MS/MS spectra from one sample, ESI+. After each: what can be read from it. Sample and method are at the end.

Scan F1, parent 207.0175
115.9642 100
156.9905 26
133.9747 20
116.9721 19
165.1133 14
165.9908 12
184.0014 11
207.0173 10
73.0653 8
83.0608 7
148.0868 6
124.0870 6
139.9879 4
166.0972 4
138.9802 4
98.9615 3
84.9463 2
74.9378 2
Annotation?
Likely inorganic or metal-containing ion. It comes off at 572 s.

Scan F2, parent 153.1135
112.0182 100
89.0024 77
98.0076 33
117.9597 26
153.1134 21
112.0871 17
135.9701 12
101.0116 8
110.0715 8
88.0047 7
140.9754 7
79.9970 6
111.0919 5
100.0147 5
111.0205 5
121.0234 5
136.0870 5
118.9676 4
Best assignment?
Best ion formula, uncertain: C7H13N4+. Much of the strong signal is not assigned to this ion. It comes off at 570 s.

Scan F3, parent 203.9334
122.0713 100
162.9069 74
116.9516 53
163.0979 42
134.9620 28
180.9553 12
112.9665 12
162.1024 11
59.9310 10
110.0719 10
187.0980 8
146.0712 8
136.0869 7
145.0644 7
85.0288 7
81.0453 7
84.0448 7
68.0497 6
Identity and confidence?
Likely inorganic or metal-containing ion. It comes off at 572 s.

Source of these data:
Instrument: Q Exactive
Sample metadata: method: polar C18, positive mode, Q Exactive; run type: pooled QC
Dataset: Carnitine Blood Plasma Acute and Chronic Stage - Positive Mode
